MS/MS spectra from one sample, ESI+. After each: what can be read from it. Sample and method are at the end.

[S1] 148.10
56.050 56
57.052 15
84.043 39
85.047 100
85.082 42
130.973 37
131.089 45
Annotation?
Reads as inorganic or metal-containing ion. A better scan would help confirm this. (p = 0.77). Eluted at 1.0 min.

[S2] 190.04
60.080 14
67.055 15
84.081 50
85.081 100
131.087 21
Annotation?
Reads as inorganic or metal-containing ion. A better scan would help confirm this. (p = 0.78). Eluted at 1.0 min.

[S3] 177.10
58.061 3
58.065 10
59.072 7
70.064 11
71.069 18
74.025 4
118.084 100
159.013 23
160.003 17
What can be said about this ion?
Reads as inorganic or metal-containing ion. A better scan would help confirm this. (p = 0.78). Eluted at 1.1 min.

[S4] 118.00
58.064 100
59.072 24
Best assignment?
Reads as inorganic or metal-containing ion. A better scan would help confirm this. (p = 0.78). Eluted at 1.1 min.

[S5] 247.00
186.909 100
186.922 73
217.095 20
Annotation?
Reads as inorganic or metal-containing ion. A better scan would help confirm this. (p = 0.78). Eluted at 1.0 min.

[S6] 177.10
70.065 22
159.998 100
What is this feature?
Reads as inorganic or metal-containing ion. A better scan would help confirm this. (p = 0.78) The spectrum may be mixed. Eluted at 1.0 min.

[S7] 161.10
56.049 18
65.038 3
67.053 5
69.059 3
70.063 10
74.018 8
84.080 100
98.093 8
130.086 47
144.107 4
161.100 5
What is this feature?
Reads as inorganic or metal-containing ion. A better scan would help confirm this. (p = 0.78). Eluted at 1.1 min.

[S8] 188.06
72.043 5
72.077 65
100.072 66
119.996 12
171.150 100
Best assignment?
Reads as inorganic or metal-containing ion. A better scan would help confirm this. (p = 0.78). Eluted at 1.0 min.

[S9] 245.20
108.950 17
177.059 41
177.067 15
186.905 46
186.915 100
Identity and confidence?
Reads as inorganic or metal-containing ion. A better scan would help confirm this. (p = 0.78). Eluted at 1.0 min.

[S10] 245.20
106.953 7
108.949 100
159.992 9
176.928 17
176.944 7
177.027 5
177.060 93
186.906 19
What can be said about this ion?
Reads as inorganic or metal-containing ion. A better scan would help confirm this. (p = 0.78). Eluted at 1.0 min.

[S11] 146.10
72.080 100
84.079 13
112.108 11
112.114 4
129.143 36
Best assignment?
Reads as inorganic or metal-containing ion. A better scan would help confirm this. (p = 0.78). Eluted at 1.0 min.

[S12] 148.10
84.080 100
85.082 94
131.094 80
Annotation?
Reads as inorganic or metal-containing ion. A better scan would help confirm this. (p = 0.78). Eluted at 1.0 min.

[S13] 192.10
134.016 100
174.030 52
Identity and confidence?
Reads as inorganic or metal-containing ion. A better scan would help confirm this. (p = 0.78). Eluted at 1.0 min.

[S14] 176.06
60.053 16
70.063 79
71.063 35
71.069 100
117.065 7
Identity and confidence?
Reads as inorganic or metal-containing ion. A better scan would help confirm this. (p = 0.78). Eluted at 1.0 min.

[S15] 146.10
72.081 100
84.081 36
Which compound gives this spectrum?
Reads as inorganic or metal-containing ion. A better scan would help confirm this. (p = 0.78). Eluted at 1.0 min.

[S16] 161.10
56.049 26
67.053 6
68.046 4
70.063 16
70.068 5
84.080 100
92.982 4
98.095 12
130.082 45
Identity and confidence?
Reads as inorganic or metal-containing ion. A better scan would help confirm this. (p = 0.78). Eluted at 1.0 min.

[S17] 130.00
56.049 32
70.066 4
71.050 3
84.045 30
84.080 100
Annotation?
Reads as inorganic or metal-containing ion. A better scan would help confirm this. (p = 0.78). Eluted at 1.0 min.

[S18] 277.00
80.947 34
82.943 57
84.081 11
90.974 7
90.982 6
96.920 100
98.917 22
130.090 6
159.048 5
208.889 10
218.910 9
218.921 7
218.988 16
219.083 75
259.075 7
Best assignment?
Reads as inorganic or metal-containing ion. (p = 0.80). Eluted at 1.1 min.

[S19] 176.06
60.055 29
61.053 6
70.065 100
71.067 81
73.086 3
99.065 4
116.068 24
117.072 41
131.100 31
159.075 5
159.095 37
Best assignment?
Reads as inorganic or metal-containing ion. A better scan would help confirm this. (p = 0.78). Eluted at 1.0 min.

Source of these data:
Source: Mus musculus
Instrument: ABI Sciex 5600 TripleTOF
Study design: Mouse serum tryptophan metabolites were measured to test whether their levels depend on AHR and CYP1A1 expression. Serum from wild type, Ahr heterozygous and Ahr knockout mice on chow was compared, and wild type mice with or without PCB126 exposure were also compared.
Genotype: wild type
Treatment: PCB126
Material: serum
Run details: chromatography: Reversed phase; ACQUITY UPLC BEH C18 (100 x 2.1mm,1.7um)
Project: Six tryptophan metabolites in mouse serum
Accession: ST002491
